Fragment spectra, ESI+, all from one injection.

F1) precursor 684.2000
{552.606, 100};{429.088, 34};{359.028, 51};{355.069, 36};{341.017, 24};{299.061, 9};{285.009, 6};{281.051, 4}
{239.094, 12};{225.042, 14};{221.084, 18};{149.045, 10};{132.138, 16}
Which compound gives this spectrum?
Reads as siloxane background ion. (p = 0.95). RT = 84.6 min

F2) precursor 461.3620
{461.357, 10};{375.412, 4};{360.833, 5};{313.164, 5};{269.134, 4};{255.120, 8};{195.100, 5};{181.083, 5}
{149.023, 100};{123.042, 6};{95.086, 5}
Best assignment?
C29H49O4+; most likely C29H48O4 as [M+H]+. No structure assigned. A better scan would help confirm this. (p = 0.72). RT = 84.7 min

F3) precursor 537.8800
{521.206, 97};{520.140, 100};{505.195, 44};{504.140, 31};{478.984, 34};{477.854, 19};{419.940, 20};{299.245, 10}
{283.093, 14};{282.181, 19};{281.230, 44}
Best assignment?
Reads as inorganic or metal-containing ion. A better scan would help confirm this. (p = 0.78). RT = 85.2 min

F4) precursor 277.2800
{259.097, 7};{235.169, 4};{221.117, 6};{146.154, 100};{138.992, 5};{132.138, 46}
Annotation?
Formula: undetermined. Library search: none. RT = 85.3 min

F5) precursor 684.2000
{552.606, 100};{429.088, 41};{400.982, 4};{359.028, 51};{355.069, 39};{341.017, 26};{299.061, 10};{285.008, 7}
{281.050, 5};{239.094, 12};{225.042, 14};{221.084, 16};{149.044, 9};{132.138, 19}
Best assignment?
Reads as siloxane background ion. (p = 0.95). RT = 85.7 min

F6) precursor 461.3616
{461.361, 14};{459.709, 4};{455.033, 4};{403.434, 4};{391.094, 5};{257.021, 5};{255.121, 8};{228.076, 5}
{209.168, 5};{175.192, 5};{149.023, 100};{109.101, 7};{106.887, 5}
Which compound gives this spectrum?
Main product ions: 149.023 C8H5O3+, 109.101 C8H13+. Tentative composition C29H49O4+. (p = 0.79). RT = 85.8 min.
Ranked candidates for C29H48O4 [M+H]+: 1-O-decyl 2-O-undecyl benzene-1,2-dicarboxylate, CCCCCCCCCCCOC(=O)c1ccccc1C(=O)OCCCCCCCCCC, p=16% | 1-O-decyl 2-O-(9-methyldecyl) benzene-1,2-dicarboxylate, CCCCCCCCCCOC(=O)c1ccccc1C(=O)OCCCCCCCCC(C)C, p=7% | 2-O-(8-methylnonyl) 1-O-undecyl benzene-1,2-dicarboxylate, CCCCCCCCCCCOC(=O)c1ccccc1C(=O)OCCCCCCCC(C)C, p=5% | 1-O-hexadecyl 2-O-(3-methylbutyl) benzene-1,2-dicarboxylate, CCCCCCCCCCCCCCCCOC(=O)c1ccccc1C(=O)OCCC(C)C, p=4% | 2-O-hexan-3-yl 1-O-pentadecyl benzene-1,2-dicarboxylate, CCCCCCCCCCCCCCCOC(=O)c1ccccc1C(=O)OC(CC)CCC, p=4% | none of these, p=64%

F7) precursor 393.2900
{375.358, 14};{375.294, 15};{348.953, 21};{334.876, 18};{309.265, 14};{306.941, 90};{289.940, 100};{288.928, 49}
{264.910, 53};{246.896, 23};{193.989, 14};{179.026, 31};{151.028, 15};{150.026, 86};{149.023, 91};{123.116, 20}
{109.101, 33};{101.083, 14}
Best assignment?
Small ions: 123.116 C9H15+, 109.101 C8H13+. Formula: undetermined. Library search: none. RT = 86.0 min

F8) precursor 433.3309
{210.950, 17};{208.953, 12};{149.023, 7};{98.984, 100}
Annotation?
Tentative composition C27H45O4+. A better scan would help confirm this. Much of the strong signal is not assigned to this ion. RT = 86.2 min

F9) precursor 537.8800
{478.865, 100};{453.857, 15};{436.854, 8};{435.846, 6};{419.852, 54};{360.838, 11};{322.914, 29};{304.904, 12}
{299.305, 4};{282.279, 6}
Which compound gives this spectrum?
Reads as inorganic or metal-containing ion. (p = 0.80). RT = 86.3 min

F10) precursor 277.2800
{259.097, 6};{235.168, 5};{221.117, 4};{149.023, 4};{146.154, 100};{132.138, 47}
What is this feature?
Formula: undetermined. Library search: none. RT = 86.4 min

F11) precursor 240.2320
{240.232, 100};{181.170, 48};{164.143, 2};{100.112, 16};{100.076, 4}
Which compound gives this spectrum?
Fragments: 100.112 C6H14N+, 100.076 C5H10NO+. Tentative composition C15H30NO+. RT = 86.6 min

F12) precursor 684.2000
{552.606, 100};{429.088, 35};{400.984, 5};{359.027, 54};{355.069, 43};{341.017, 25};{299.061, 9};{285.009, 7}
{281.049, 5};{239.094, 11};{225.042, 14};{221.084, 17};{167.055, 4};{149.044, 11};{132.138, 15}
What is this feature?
Reads as siloxane background ion. (p = 0.95). RT = 86.8 min

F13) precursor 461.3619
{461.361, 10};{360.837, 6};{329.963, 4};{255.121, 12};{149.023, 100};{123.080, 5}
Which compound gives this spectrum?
Tentative composition C29H49O4+. A better scan would help confirm this. (p = 0.69). RT = 86.9 min.
Ranked candidates for C29H48O4 [M+H]+: 1-O-decyl 2-O-undecyl benzene-1,2-dicarboxylate, CCCCCCCCCCCOC(=O)c1ccccc1C(=O)OCCCCCCCCCC, p=10% | 1-O-decyl 2-O-(9-methyldecyl) benzene-1,2-dicarboxylate, CCCCCCCCCCOC(=O)c1ccccc1C(=O)OCCCCCCCCC(C)C, p=4% | CCCCCCCCCCCCCCOC(=O)c1ccccc1C(=O)OC(C)CCC(C)C, p=3% | 2-O-(8-methylnonyl) 1-O-undecyl benzene-1,2-dicarboxylate, CCCCCCCCCCCOC(=O)c1ccccc1C(=O)OCCCCCCCC(C)C, p=3% | none of these, p=80%

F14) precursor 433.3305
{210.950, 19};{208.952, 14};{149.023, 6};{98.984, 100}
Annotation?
Tentative composition C27H45O4+. A better scan would help confirm this. Much of the strong signal is not assigned to this ion. RT = 87.3 min

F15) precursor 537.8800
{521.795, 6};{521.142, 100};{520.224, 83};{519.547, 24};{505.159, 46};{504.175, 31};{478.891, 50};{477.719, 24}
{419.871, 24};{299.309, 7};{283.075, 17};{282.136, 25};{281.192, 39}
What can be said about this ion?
Reads as inorganic or metal-containing ion. A better scan would help confirm this. (p = 0.78). RT = 87.4 min

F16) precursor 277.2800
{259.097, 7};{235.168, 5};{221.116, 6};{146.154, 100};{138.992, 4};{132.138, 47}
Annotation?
Formula: undetermined. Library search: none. RT = 87.5 min

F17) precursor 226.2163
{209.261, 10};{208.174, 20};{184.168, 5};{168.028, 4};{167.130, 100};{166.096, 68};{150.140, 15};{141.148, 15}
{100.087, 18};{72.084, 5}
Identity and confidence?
Tentative composition C14H28NO+. RT = 87.7 min

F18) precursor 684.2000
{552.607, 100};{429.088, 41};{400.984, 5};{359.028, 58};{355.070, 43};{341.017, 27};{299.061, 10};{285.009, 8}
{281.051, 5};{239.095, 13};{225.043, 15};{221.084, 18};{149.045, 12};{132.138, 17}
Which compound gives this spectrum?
Reads as siloxane background ion. (p = 0.95). RT = 87.9 min

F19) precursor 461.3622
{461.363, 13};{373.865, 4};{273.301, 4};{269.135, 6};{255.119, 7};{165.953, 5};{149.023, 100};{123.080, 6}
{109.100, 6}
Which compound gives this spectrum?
Fragment formulas: 149.023 C8H5O3+, 123.080 C8H11O+, 109.100 C8H13+. C29H49O4+; most likely C29H48O4 as [M+H]+. No structure assigned. Class: Benzene and substituted derivatives. (p = 0.81). RT = 88.1 min.
Ranked candidates for C29H48O4 [M+H]+: 1-O-decyl 2-O-undecyl benzene-1,2-dicarboxylate, CCCCCCCCCCCOC(=O)c1ccccc1C(=O)OCCCCCCCCCC, p=15% | 2-henicosoxycarbonylbenzoic acid, CCCCCCCCCCCCCCCCCCCCCOC(=O)c1ccccc1C(=O)O, p=15% | 2-O-hexadecyl 1-O-pentyl benzene-1,2-dicarboxylate, CCCCCCCCCCCCCCCCOC(=O)c1ccccc1C(=O)OCCCCC, p=3% | 2-O-heptan-2-yl 1-O-tetradecyl benzene-1,2-dicarboxylate, CCCCCCCCCCCCCCOC(=O)c1ccccc1C(=O)OC(C)CCCCC, p=3% | none of these, p=64%

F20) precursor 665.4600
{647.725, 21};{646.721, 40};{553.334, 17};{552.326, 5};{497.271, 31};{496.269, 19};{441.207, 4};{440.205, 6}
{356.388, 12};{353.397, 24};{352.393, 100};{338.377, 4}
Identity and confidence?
Tentative composition C42H64O4P+. The selected precursor is its M+2 isotope peak. RT = 88.2 min

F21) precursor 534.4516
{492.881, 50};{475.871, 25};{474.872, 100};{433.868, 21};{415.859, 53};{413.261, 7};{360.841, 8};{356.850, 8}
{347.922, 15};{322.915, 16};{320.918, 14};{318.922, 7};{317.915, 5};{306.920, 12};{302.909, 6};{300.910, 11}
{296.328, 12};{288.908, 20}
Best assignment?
Tentative composition C33H60NO4+. A better scan would help confirm this. RT = 88.3 min

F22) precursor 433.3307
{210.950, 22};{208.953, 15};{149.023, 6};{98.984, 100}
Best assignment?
Tentative composition C27H45O4+. A better scan would help confirm this. Much of the strong signal is not assigned to this ion. RT = 88.4 min

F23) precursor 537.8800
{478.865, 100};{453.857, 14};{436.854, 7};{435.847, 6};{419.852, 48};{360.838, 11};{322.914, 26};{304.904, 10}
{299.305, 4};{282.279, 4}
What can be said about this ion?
Reads as inorganic or metal-containing ion. (p = 0.80). RT = 88.5 min

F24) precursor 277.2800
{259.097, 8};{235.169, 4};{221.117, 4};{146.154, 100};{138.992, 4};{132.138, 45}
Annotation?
Formula: undetermined. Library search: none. RT = 88.6 min

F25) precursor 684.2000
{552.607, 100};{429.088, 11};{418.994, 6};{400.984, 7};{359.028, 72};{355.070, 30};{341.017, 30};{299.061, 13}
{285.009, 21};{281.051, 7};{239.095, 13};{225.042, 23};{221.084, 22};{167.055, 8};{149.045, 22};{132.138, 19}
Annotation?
Reads as siloxane background ion. (p = 0.95). RT = 89.0 min

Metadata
Source: Homo sapiens
Instrument: LTQ Orbitrap Velos
Sample metadata: extract: MPLEx chloroform/methanol, lipid phase; material: primary human airway epithelial cells; treatment: mock infection; method: lipidomics, positive mode, LC-MS/MS, LTQ Orbitrap Velos; time: 48 h
Data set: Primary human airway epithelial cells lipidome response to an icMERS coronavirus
